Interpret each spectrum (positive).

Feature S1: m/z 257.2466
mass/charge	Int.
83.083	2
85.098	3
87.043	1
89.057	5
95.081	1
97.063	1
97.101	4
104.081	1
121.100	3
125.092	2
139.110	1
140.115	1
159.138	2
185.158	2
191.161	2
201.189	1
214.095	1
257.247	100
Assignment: The ion is C16H33O2+. Retention 623 s.

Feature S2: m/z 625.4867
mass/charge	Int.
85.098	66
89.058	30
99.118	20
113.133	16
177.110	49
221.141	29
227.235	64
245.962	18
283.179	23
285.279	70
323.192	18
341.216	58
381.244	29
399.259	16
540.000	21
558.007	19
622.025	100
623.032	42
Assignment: Ion formula probably C33H69O10+. Much of the strong signal is not assigned to this ion. Retention 617 s.

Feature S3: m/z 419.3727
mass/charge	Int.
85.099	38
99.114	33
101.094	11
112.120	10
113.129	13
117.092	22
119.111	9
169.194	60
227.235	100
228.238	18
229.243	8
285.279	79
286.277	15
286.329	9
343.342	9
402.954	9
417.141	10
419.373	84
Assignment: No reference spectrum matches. No confident formula. Small ions: 169.194 C12H25+. Retention 649 s.

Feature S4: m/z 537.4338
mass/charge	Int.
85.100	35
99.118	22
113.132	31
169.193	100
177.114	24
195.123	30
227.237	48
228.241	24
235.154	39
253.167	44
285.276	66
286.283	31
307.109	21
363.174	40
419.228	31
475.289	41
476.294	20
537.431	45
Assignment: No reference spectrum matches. No confident formula. Small ions: 169.193 C12H25+, 113.132 C8H17+, 85.100 C6H13+. Retention 617 s.

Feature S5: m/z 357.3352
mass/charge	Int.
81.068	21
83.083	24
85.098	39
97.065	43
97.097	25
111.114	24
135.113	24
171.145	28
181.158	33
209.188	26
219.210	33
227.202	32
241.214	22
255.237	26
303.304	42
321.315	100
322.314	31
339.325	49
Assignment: The ion is C22H45O3+. Much of the strong signal is not assigned to this ion. Retention 633 s.

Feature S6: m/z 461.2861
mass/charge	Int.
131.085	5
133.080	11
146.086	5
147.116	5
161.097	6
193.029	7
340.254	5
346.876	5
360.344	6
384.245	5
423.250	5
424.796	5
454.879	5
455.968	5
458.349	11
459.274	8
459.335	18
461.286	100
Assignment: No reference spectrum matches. No confident formula. Small ions: 147.116 C11H15+, 131.085 C10H11+. Retention 605 s.

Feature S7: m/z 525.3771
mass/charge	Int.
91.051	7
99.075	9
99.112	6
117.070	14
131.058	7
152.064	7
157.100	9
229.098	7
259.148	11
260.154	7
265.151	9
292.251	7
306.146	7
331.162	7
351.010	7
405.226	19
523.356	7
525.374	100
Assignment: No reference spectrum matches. No confident formula. Small ions: 157.100 C12H13+. Retention 638 s.

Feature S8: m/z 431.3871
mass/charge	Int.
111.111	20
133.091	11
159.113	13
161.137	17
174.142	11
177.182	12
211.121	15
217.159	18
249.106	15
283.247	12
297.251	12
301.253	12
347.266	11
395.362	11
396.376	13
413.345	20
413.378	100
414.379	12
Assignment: Ion formula probably C29H51O2+. Much of the strong signal is not assigned to this ion. Retention 651 s.

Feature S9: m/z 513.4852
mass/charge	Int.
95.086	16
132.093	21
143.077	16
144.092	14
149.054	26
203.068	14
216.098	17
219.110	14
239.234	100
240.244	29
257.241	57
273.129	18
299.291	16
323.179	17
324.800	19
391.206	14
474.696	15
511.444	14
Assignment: Ion formula probably C32H65O4+. A better scan would help confirm this. Much of the strong signal is not assigned to this ion. Retention 626 s.

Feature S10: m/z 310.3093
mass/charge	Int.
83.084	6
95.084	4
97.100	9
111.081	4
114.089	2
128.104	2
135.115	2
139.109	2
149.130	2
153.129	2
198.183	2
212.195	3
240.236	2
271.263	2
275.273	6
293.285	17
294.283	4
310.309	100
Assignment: The ion is C20H40NO+. Retention 650 s.

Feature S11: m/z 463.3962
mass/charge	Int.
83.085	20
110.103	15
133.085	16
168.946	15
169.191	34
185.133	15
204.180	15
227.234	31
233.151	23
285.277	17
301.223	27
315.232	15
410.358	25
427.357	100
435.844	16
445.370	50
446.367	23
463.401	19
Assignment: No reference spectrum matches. No confident formula. Neutral losses: NH3 to 446.367. Small ions: 133.085 C6H13O3+, 83.085 C6H11+. Possible markers: 133.085 (polyethylene glycol unit). Retention 647 s.

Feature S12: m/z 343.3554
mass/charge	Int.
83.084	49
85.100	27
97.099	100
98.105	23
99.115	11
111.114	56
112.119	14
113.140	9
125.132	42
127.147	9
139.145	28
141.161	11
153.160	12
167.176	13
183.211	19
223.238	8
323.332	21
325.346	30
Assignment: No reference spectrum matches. No confident formula. Small ions: 127.147 C9H19+, 125.132 C9H17+, 85.100 C6H13+. Retention 659 s.

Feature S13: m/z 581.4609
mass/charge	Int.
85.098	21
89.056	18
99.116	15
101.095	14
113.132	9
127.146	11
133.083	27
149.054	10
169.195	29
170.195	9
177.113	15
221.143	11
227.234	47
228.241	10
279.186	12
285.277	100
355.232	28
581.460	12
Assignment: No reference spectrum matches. No confident formula. Small ions: 169.195 C12H25+, 113.132 C8H17+, 99.116 C7H15+. Retention 617 s.

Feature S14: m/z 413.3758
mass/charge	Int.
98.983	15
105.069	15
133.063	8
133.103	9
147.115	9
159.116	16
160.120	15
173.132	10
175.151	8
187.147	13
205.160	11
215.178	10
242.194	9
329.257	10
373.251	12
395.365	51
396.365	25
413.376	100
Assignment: Ion formula probably C29H49O+. Retention 648 s.

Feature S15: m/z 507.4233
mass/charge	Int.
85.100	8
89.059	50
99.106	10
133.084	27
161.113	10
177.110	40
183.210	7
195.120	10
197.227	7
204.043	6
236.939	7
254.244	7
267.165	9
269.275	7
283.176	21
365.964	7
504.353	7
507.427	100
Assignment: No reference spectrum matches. No confident formula. Small ions: 89.059 C4H9O2+, 85.100 C6H13+. Possible markers: 89.059 (polyethylene glycol unit). Retention 655 s.

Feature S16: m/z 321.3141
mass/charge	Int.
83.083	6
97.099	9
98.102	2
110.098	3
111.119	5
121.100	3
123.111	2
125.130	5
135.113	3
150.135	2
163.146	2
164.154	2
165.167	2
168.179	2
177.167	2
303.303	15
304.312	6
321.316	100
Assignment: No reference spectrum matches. No confident formula. Neutral losses: H2O to 303.303. Small ions: 121.100 C9H13+. Retention 630 s.

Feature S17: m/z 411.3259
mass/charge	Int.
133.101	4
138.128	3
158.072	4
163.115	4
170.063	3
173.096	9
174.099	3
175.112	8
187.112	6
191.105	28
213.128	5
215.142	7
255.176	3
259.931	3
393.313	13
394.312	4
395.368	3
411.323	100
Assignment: Ion formula probably C28H43O2+. Retention 633 s.

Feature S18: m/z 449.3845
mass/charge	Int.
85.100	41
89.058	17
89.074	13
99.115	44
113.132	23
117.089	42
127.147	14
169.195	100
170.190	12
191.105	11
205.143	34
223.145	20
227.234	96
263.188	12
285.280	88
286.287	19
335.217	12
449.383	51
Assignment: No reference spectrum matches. No confident formula. Small ions: 170.190 C11H24N+, 169.195 C12H25+, 127.147 C9H19+. Retention 621 s.

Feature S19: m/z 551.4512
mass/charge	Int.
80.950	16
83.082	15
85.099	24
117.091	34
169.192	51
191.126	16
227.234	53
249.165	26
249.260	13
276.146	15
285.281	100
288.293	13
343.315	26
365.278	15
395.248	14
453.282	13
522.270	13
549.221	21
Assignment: The ion is C30H63O8+. A better scan would help confirm this. Retention 641 s.

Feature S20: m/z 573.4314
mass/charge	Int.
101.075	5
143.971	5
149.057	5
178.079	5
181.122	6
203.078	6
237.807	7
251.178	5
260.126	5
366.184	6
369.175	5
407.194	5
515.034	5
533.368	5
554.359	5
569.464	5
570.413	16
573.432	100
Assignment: Ion formula probably C30H62NaO8+. Another ion of the same compound would help confirm this. Retention 642 s.

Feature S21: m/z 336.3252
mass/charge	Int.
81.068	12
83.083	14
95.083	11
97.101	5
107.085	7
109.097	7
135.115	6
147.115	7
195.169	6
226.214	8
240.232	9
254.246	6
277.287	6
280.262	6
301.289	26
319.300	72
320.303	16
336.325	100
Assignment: The ion is C22H42NO+. Retention 659 s.

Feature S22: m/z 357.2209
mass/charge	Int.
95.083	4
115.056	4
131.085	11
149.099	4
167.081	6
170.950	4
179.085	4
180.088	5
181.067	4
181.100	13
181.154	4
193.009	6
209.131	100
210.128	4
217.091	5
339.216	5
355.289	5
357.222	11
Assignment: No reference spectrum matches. Ranked ion formulas (unconfirmed): C26H29O+ (score 0.43, explains 36%); C18H33N2O3S+ (score 0.09, explains 61%). Small ions: 167.081 C8H11N2O2+, 131.085 C10H11+. Retention 604 s.

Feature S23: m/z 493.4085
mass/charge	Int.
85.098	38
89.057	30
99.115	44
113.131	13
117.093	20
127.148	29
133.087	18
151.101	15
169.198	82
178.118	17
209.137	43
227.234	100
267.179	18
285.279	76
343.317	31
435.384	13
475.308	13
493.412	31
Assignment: The ion is C27H57O7+. Much of the strong signal is not assigned to this ion. Retention 620 s.

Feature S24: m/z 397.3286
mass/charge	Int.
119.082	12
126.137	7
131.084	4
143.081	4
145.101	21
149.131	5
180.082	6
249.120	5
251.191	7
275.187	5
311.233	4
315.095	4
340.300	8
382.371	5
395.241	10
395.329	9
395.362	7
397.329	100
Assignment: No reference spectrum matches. No confident formula. Small ions: 145.101 C11H13+, 131.084 C10H11+. Retention 659 s.

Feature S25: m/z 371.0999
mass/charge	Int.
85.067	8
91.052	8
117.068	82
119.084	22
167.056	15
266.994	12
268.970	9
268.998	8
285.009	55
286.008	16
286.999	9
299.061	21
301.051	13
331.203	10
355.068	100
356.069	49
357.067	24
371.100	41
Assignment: Likely siloxane background ion. A better scan would help confirm this. (p = 0.93). Retention 625 s.

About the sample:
Species named by the depositors: Sediment community
MS platform: maXis
Method: maXis
Material: sediment extract
Extract: methanol
Study: Standards and Controls Relating to Belizean Sediment Metabolome Analysis
Tags: Sediment metabolome
